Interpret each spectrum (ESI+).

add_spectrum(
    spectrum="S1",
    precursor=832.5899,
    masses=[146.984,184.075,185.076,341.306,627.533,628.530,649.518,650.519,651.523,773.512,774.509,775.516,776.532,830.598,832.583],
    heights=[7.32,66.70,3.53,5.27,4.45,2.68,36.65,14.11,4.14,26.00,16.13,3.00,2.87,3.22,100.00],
    annotation=["C4H4O4P+","","","C21H41O3+","","","","","","C43H75NaO8P+","C42H74NNaO8P+","","","","C46H84NNaO8P+ (precursor)"]
)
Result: Tentative composition C46H84NNaO8P+. RT = 329 s

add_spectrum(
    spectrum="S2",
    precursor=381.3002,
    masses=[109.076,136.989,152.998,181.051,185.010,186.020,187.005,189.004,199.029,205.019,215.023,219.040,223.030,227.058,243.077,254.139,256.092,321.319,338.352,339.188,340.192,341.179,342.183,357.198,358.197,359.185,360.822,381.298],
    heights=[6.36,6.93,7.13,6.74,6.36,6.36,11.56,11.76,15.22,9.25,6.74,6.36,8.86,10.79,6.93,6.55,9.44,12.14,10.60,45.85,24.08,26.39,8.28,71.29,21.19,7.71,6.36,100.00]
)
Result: Tentative composition C21H42NaO4+. Another ion of the same compound would help confirm this. Much of the strong signal is not assigned to this ion. RT = 332 s

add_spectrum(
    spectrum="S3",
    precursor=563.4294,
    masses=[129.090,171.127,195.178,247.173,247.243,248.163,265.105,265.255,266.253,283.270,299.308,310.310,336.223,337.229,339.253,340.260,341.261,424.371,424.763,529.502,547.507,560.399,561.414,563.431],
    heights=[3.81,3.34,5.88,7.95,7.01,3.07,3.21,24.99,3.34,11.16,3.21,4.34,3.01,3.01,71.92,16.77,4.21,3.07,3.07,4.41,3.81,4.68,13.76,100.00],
    annotation=["C7H13O2+","","","","C18H31+","","","C18H33O+","","","","","","","","","","","","","","","","C32H60NaO6+ (precursor)"]
)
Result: C32H60NaO6+; most likely C32H60O6 as [M+Na]+. No structure assigned. This scan alone may not settle the call. RT = 330 s

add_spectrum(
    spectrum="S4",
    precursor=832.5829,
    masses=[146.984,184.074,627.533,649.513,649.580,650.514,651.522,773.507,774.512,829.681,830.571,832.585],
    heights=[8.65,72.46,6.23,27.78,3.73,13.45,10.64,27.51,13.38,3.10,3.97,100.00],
    annotation=["","","","","","","","C43H75NaO8P+","","","","C46H84NNaO8P+ (precursor)"]
)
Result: Tentative composition C46H84NNaO8P+. Likely class: Glycerophospholipids. RT = 330 s

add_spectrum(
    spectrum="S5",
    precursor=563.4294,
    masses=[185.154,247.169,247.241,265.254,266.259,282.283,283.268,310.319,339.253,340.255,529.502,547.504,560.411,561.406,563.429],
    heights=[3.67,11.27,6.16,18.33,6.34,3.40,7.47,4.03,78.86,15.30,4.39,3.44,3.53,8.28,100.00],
    annotation=["C11H21O2+","","","C18H33O+","","","","","","","","","","","C32H60NaO6+ (precursor)"]
)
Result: C32H60NaO6+; most likely C32H60O6 as [M+Na]+. No structure assigned. This scan alone may not settle the call. RT = 329 s

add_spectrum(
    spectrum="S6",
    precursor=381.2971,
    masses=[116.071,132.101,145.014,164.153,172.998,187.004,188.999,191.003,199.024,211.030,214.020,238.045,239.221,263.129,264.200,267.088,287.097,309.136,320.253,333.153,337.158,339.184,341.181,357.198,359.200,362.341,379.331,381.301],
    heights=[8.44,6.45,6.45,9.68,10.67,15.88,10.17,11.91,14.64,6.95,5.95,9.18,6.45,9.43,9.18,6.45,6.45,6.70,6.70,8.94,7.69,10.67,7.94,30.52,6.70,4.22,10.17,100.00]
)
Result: Ion formula C21H42NaO4+; adduct and structure open. Another ion of the same compound would help confirm this. RT = 334 s

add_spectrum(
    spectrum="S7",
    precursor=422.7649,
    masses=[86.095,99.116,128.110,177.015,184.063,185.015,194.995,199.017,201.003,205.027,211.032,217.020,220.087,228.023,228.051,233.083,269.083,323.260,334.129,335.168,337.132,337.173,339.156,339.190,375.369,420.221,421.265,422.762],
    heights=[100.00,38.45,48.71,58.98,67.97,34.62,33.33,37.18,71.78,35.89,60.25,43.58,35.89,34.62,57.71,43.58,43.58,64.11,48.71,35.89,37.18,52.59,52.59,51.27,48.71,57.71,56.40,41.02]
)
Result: Low-mass fragments fit 99.116 C7H15+, 86.095 C5H12N+. Often a marker: 86.095 (leucine or isoleucine immonium); isomers are possible. RT = 336 s

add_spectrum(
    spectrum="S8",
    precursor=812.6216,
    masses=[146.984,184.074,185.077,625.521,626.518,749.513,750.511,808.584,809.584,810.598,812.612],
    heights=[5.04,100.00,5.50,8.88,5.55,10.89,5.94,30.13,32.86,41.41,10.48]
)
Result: C46H87NO8P+; most likely C46H86NO8P as [M+H]+. No structure assigned. RT = 331 s

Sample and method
Sample origin: Homo sapiens
MS platform: maXis
Preparation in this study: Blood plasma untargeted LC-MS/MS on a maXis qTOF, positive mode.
This injection: time: 000 min after dosing; clinical group: before antibiotics; treatment: probe drugs (omeprazole, dextromethorphan, caffeine, midazolam); method: LC-MS/MS positive mode maXis; material: blood plasma
Dataset: INN - Drug Metabolism Blood
